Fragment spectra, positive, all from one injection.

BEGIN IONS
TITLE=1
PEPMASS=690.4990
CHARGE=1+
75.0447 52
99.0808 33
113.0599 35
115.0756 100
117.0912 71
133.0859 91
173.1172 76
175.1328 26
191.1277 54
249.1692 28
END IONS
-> C33H72NO13+; most likely C33H68O13 as [M+NH4]+. No structure assigned. Estimated probability 0.84. Retention time: 5.8 min.
Peaks:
75.0447 C3H7O2+
99.0808 C6H11O+
113.0599 C6H9O2+
115.0756 C6H11O2+
117.0912 C6H13O2+
133.0859 C6H13O3+
173.1172 C9H17O3+
175.1328 C9H19O3+
191.1277 C9H19O4+
249.1692 C12H25O5+

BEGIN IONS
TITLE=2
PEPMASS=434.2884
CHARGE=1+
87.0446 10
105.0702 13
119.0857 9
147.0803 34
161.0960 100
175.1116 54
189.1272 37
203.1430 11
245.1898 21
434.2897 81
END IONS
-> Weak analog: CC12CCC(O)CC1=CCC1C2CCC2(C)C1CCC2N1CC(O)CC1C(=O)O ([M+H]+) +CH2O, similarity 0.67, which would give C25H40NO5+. Tentative formulas, best first: C25H40NO5+, score 0.48. Low-mass fragments fit 119.0857 C9H11+, 105.0702 C8H9+, 87.0446 C4H7O2+. Retention time: 5.8 min.

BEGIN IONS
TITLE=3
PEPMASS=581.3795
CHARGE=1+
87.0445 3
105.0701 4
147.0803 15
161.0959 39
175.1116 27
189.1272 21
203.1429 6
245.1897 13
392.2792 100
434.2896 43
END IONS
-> Tentative formulas, best first: C31H53N2O8+, score 0.70. Assuming C31H53N2O8+: fragments: 434.2896 C25H40NO5+, 392.2792 C23H38NO4+, 245.1897 C17H25O+, 203.1429 C14H19O+, 189.1272 C13H17O+, 175.1116 C12H15O+, 161.0959 C11H13O+, 147.0803 C10H11O+. Retention time: 5.8 min.

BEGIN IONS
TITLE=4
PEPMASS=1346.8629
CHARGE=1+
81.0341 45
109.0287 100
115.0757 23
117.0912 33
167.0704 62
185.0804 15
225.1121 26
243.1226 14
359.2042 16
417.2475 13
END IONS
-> Low-mass fragments fit 167.0704 C9H11O3+, 117.0912 C6H13O2+, 115.0757 C6H11O2+, 109.0287 C6H5O2+, 81.0341 C5H5O+. Retention time: 5.8 min.

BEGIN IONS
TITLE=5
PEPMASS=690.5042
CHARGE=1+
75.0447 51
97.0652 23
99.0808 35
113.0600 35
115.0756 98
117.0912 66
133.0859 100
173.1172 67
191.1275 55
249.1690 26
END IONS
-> Tentative formulas, best first: C37H73NO8P+, score 0.24. Low-mass fragments fit 173.1172 C9H17O3+, 133.0859 C6H13O3+, 117.0912 C6H13O2+, 115.0756 C6H11O2+, 113.0600 C6H9O2+, 99.0808 C6H11O+, 97.0652 C6H9O+. Retention time: 5.8 min.

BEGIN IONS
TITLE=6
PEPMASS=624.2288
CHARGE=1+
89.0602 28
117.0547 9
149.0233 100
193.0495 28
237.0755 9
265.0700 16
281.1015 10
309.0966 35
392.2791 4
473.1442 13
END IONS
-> C29H38NO14+; most likely C29H34O14 as [M+NH4]+. No structure assigned. Estimated probability 0.77. Retention time: 5.8 min.
Peaks:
89.0602 C4H9O2+
117.0547 C5H9O3+
149.0233 C8H5O3+
193.0495 C10H9O4+
237.0755 C12H13O5+
265.0700 C13H13O6+
281.1015 C14H17O6+
309.0966 C15H17O7+
473.1442 C24H25O10+

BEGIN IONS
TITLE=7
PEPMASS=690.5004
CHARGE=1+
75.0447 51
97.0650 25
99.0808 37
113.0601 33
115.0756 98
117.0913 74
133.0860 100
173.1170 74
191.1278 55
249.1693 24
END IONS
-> C33H72NO13+; most likely C33H68O13 as [M+NH4]+. No structure assigned. Estimated probability 0.84. Retention time: 5.8 min.
Peaks:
75.0447 C3H7O2+
97.0650 C6H9O+
99.0808 C6H11O+
113.0601 C6H9O2+
115.0756 C6H11O2+
117.0913 C6H13O2+
133.0860 C6H13O3+
173.1170 C9H17O3+
191.1278 C9H19O4+
249.1693 C12H25O5+

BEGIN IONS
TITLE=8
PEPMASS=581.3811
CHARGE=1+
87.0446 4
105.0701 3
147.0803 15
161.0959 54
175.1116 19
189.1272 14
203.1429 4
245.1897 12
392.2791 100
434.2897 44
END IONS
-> Tentative formulas, best first: C31H53N2O8+, score 0.10. Retention time: 5.9 min.

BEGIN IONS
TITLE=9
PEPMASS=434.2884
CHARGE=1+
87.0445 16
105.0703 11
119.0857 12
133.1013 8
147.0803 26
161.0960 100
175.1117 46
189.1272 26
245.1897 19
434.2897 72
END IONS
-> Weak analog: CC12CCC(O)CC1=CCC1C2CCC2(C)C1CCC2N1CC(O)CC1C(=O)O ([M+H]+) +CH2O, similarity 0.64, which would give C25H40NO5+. Tentative formulas, best first: C25H40NO5+, score 0.48. Low-mass fragments fit 133.1013 C10H13+, 119.0857 C9H11+, 105.0703 C8H9+, 87.0445 C4H7O2+. Retention time: 5.9 min.

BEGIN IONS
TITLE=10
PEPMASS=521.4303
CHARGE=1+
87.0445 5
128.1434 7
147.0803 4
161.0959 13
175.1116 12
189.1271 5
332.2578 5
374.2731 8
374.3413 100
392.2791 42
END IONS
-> Ion formula probably C31H57N2O4+. Estimated probability 0.53. Retention time: 5.9 min.
Peaks:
87.0445 C4H7O2+
128.1434 C8H18N+
161.0959 C11H13O+
175.1116 C12H15O+
189.1271 C13H17O+
332.2578 C21H34NO2+
374.3413 C25H44NO+
392.2791 C23H38NO4+

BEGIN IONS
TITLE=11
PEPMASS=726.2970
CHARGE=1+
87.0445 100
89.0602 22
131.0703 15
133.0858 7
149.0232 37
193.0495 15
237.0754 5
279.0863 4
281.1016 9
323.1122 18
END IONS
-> Ion formula probably C34H48NO16+. Estimated probability 0.53. Retention time: 5.9 min.
Peaks:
87.0445 C4H7O2+
89.0602 C4H9O2+
131.0703 C6H11O3+
133.0858 C6H13O3+
149.0232 C8H5O3+
193.0495 C10H9O4+
237.0754 C12H13O5+
281.1016 C14H17O6+
323.1122 C16H19O7+

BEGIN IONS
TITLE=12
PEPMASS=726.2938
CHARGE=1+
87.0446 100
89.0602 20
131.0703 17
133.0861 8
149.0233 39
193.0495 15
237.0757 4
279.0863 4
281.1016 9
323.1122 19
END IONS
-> Ion formula probably C34H48NO16+. Estimated probability 0.53. Retention time: 6.0 min.
Peaks:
87.0446 C4H7O2+
89.0602 C4H9O2+
131.0703 C6H11O3+
133.0861 C6H13O3+
149.0233 C8H5O3+
193.0495 C10H9O4+
237.0757 C12H13O5+
281.1016 C14H17O6+
323.1122 C16H19O7+

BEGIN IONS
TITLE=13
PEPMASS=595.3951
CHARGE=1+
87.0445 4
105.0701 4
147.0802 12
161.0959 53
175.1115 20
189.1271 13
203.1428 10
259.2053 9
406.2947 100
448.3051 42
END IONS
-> Tentative formulas, best first: C32H55N2O8+, score 0.72. Assuming C32H55N2O8+: main product ions: 448.3051 C26H42NO5+, 406.2947 C24H40NO4+, 259.2053 C18H27O+, 203.1428 C14H19O+, 189.1271 C13H17O+, 175.1115 C12H15O+, 161.0959 C11H13O+, 147.0802 C10H11O+. Retention time: 6.0 min.

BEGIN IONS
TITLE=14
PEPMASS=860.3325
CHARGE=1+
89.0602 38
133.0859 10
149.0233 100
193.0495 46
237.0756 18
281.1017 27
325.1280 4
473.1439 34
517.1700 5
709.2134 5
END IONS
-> Ion formula probably C42H54NO18+. Estimated probability 0.53. Retention time: 6.0 min.
Peaks:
89.0602 C4H9O2+
133.0859 C6H13O3+
149.0233 C8H5O3+
193.0495 C10H9O4+
237.0756 C12H13O5+
281.1017 C14H17O6+
473.1439 C24H25O10+
517.1700 C26H29O11+

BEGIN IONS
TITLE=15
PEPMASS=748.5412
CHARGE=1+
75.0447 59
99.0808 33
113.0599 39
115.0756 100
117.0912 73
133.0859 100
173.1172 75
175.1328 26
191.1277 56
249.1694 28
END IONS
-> C36H78NO14+; most likely C36H74O14 as [M+NH4]+. No structure assigned. Estimated probability 0.80. Retention time: 6.0 min.
Peaks:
75.0447 C3H7O2+
99.0808 C6H11O+
113.0599 C6H9O2+
115.0756 C6H11O2+
117.0912 C6H13O2+
133.0859 C6H13O3+
173.1172 C9H17O3+
175.1328 C9H19O3+
191.1277 C9H19O4+
249.1694 C12H25O5+

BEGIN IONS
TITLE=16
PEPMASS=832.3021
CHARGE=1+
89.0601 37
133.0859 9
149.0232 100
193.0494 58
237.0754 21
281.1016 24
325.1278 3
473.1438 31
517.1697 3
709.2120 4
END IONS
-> C40H50NO18+; most likely C40H46O18 as [M+NH4]+. No structure assigned. Estimated probability 0.83. Retention time: 6.0 min.
Peaks:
89.0601 C4H9O2+
133.0859 C6H13O3+
149.0232 C8H5O3+
193.0494 C10H9O4+
237.0754 C12H13O5+
281.1016 C14H17O6+
473.1438 C24H25O10+
Candidates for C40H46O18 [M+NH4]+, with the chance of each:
O=C(OCCOCCO)c1ccc(C(=O)OCCOCCOC(=O)c2ccc(C(=O)OCCOCCOC(=O)c3ccc(C(=O)OCCOCCO)cc3)cc2)cc1: 0.10
O=C(OCCOCCO)c1ccccc1C(=O)OCCOCCOC(=O)c1ccccc1C(=O)OCCOCCOC(=O)c1ccccc1C(=O)OCCOCCO (in silico): 0.06
O=C(OCCOCCOCCO)c1ccccc1C(=O)OCCOC(=O)c1ccccc1C(=O)OCCOC(=O)c1ccccc1C(=O)OCCOCCOCCO (in silico): 0.03
none of these: 0.81

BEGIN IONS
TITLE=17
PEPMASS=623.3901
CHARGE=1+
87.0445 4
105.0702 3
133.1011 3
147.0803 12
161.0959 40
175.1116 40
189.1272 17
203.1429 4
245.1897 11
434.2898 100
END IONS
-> Tentative formulas, best first: C33H55N2O9+, score 0.58. Assuming C33H55N2O9+: peaks explained: 434.2898 C25H40NO5+, 245.1897 C17H25O+, 189.1272 C13H17O+, 175.1116 C12H15O+, 161.0959 C11H13O+, 147.0803 C10H11O+. Retention time: 6.0 min.

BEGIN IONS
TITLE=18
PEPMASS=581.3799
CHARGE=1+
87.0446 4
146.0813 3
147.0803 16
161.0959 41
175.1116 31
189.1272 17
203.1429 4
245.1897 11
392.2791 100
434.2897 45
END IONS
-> Tentative formulas, best first: C31H53N2O8+, score 0.62. Assuming C31H53N2O8+: assigned ions: 434.2897 C25H40NO5+, 392.2791 C23H38NO4+, 245.1897 C17H25O+, 203.1429 C14H19O+, 189.1272 C13H17O+, 175.1116 C12H15O+, 161.0959 C11H13O+, 147.0803 C10H11O+, 87.0446 C4H7O2+. Retention time: 6.0 min.

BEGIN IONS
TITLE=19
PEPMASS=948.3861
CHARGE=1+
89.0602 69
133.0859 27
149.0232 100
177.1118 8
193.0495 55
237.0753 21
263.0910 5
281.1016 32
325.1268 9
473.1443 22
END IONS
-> Ion formula probably C46H62NO20+. Estimated probability 0.69. Retention time: 6.0 min.
Peaks:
89.0602 C4H9O2+
133.0859 C6H13O3+
149.0232 C8H5O3+
177.1118 C8H17O4+
193.0495 C10H9O4+
237.0753 C12H13O5+
263.0910 C14H15O5+
281.1016 C14H17O6+
473.1443 C24H25O10+

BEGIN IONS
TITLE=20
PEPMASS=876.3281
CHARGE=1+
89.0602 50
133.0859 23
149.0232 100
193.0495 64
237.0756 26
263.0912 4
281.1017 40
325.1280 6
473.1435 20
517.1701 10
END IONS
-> C42H54NO19+; most likely C42H50O19 as [M+NH4]+. No structure assigned. Estimated probability 0.80. Retention time: 6.0 min.
Peaks:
89.0602 C4H9O2+
133.0859 C6H13O3+
149.0232 C8H5O3+
193.0495 C10H9O4+
237.0756 C12H13O5+
263.0912 C14H15O5+
281.1017 C14H17O6+
325.1280 C16H21O7+
473.1435 C24H25O10+
517.1701 C26H29O11+
Candidates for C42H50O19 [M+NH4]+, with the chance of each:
O=C(OCCOCCO)c1ccccc1C(=O)OCCOCCOC(=O)c1ccccc1C(=O)OCCOCCOC(=O)c1ccccc1C(=O)OCCOCCOCCO (in silico): 0.15
none of these: 0.85

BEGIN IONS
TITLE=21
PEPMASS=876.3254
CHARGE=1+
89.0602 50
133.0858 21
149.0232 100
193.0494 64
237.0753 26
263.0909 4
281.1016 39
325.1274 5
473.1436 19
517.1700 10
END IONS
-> C42H54NO19+; most likely C42H50O19 as [M+NH4]+. No structure assigned. Estimated probability 0.80. Retention time: 6.1 min.
Peaks:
89.0602 C4H9O2+
133.0858 C6H13O3+
149.0232 C8H5O3+
193.0494 C10H9O4+
237.0753 C12H13O5+
281.1016 C14H17O6+
325.1274 C16H21O7+
473.1436 C24H25O10+
517.1700 C26H29O11+
Candidates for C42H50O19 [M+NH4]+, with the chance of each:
O=C(OCCOCCO)c1ccccc1C(=O)OCCOCCOC(=O)c1ccccc1C(=O)OCCOCCOC(=O)c1ccccc1C(=O)OCCOCCOCCO (in silico): 0.15
none of these: 0.85

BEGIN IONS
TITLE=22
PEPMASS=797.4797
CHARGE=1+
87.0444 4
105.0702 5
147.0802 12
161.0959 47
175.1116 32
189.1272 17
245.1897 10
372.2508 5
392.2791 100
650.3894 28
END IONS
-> Tentatively Factumycin, CC=CC=CC1OC(O)(C(CC)C(=O)NCC=CC=C(C)C(OC)C(C)C(O)C(O)C=CC=CC=CC=C(C)C(=O)c2c(O)ccn(C)c2=O)CC(O)C1(C)C or a related isomer (C44H62N2O10, [M+NH4]+). The selected precursor is its M+1 isotope peak. Estimated probability 0.56. Retention time: 6.1 min.

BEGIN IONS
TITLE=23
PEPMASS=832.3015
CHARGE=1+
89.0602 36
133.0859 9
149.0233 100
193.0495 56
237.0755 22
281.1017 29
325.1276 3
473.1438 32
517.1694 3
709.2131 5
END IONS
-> C40H50NO18+; most likely C40H46O18 as [M+NH4]+. No structure assigned. Estimated probability 0.83. Retention time: 6.1 min.
Peaks:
89.0602 C4H9O2+
133.0859 C6H13O3+
149.0233 C8H5O3+
193.0495 C10H9O4+
237.0755 C12H13O5+
281.1017 C14H17O6+
473.1438 C24H25O10+
Candidates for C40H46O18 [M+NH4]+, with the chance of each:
O=C(OCCOCCO)c1ccc(C(=O)OCCOCCOC(=O)c2ccc(C(=O)OCCOCCOC(=O)c3ccc(C(=O)OCCOCCO)cc3)cc2)cc1: 0.10
O=C(OCCOCCO)c1ccccc1C(=O)OCCOCCOC(=O)c1ccccc1C(=O)OCCOCCOC(=O)c1ccccc1C(=O)OCCOCCO (in silico): 0.06
O=C(OCCOCCOCCO)c1ccccc1C(=O)OCCOC(=O)c1ccccc1C(=O)OCCOC(=O)c1ccccc1C(=O)OCCOCCOCCO (in silico): 0.03
none of these: 0.81

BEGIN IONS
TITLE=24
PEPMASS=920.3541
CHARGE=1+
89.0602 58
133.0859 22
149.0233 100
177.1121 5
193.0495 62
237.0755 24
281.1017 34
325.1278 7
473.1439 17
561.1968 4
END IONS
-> C44H58NO20+; most likely C44H54O20 as [M+NH4]+. No structure assigned. Estimated probability 0.74. Retention time: 6.1 min.
Peaks:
89.0602 C4H9O2+
133.0859 C6H13O3+
149.0233 C8H5O3+
177.1121 C8H17O4+
193.0495 C10H9O4+
237.0755 C12H13O5+
281.1017 C14H17O6+
325.1278 C16H21O7+
473.1439 C24H25O10+
561.1968 C28H33O12+

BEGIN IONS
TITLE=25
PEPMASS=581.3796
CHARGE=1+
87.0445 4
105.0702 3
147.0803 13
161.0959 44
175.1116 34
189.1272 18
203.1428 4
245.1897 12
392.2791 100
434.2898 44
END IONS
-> Tentative formulas, best first: C31H53N2O8+, score 0.72. Assuming C31H53N2O8+: peaks explained: 434.2898 C25H40NO5+, 392.2791 C23H38NO4+, 245.1897 C17H25O+, 189.1272 C13H17O+, 175.1116 C12H15O+, 161.0959 C11H13O+, 147.0803 C10H11O+. Retention time: 6.1 min.

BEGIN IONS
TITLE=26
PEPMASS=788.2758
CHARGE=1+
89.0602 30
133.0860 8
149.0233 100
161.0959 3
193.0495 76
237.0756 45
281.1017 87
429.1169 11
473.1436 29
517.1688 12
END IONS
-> C38H46NO17+; most likely C38H42O17 as [M+NH4]+. No structure assigned. Estimated probability 0.84. Retention time: 6.1 min.
Peaks:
89.0602 C4H9O2+
133.0860 C6H13O3+
149.0233 C8H5O3+
193.0495 C10H9O4+
237.0756 C12H13O5+
281.1017 C14H17O6+
429.1169 C22H21O9+
473.1436 C24H25O10+
517.1688 C26H29O11+

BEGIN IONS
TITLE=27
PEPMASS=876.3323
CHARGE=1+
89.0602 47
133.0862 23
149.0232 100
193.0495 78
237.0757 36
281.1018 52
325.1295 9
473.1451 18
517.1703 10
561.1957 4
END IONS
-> C42H54NO19+; most likely C42H50O19 as [M+NH4]+. No structure assigned. Estimated probability 0.80. Retention time: 6.1 min.
Peaks:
89.0602 C4H9O2+
133.0862 C6H13O3+
149.0232 C8H5O3+
193.0495 C10H9O4+
237.0757 C12H13O5+
281.1018 C14H17O6+
473.1451 C24H25O10+
517.1703 C26H29O11+
561.1957 C28H33O12+
Candidates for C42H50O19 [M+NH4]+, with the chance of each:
O=C(OCCOCCO)c1ccccc1C(=O)OCCOCCOC(=O)c1ccccc1C(=O)OCCOCCOC(=O)c1ccccc1C(=O)OCCOCCOCCO (in silico): 0.15
none of these: 0.85

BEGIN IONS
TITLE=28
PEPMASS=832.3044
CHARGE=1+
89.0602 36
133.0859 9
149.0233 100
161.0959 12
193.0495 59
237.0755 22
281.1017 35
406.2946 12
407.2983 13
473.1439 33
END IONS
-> C40H50NO18+; most likely C40H46O18 as [M+NH4]+. No structure assigned. Estimated probability 0.82. Retention time: 6.1 min.
Peaks:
89.0602 C4H9O2+
133.0859 C6H13O3+
149.0233 C8H5O3+
161.0959 C11H13O+
193.0495 C10H9O4+
237.0755 C12H13O5+
281.1017 C14H17O6+
406.2946 C24H40NO4+
473.1439 C24H25O10+
Candidates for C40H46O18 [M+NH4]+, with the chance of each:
O=C(OCCOCCO)c1ccc(C(=O)OCCOCCOC(=O)c2ccc(C(=O)OCCOCCOC(=O)c3ccc(C(=O)OCCOCCO)cc3)cc2)cc1: 0.10
O=C(OCCOCCO)c1ccccc1C(=O)OCCOCCOC(=O)c1ccccc1C(=O)OCCOCCOC(=O)c1ccccc1C(=O)OCCOCCO (in silico): 0.06
O=C(OCCOCCOCCO)c1ccccc1C(=O)OCCOC(=O)c1ccccc1C(=O)OCCOC(=O)c1ccccc1C(=O)OCCOCCOCCO (in silico): 0.03
none of these: 0.81

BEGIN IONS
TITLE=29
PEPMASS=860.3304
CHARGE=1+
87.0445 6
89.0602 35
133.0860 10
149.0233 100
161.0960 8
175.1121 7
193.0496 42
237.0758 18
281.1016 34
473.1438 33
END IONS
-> Ion formula probably C42H54NO18+. Estimated probability 0.53. Retention time: 6.1 min.
Peaks:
87.0445 C4H7O2+
89.0602 C4H9O2+
133.0860 C6H13O3+
149.0233 C8H5O3+
161.0960 C11H13O+
175.1121 C12H15O+
193.0496 C10H9O4+
237.0758 C12H13O5+
281.1016 C14H17O6+
473.1438 C24H25O10+

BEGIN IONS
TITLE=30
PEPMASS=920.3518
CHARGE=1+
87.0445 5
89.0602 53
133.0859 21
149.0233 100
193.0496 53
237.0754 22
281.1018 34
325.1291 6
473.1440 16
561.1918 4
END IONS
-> C44H58NO20+; most likely C44H54O20 as [M+NH4]+. No structure assigned. Estimated probability 0.74. Retention time: 6.1 min.
Peaks:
87.0445 C4H7O2+
89.0602 C4H9O2+
133.0859 C6H13O3+
149.0233 C8H5O3+
193.0496 C10H9O4+
237.0754 C12H13O5+
281.1018 C14H17O6+
325.1291 C16H21O7+
473.1440 C24H25O10+

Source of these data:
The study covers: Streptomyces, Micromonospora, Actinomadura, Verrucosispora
Acquired on: Q Exactive
Material: bacterial culture crude extract
Strain: PTE-016
Medium: medium A1
Method: Q Exactive, C18, positive mode
Extract: ethyl acetate
Time: 7 days
Project: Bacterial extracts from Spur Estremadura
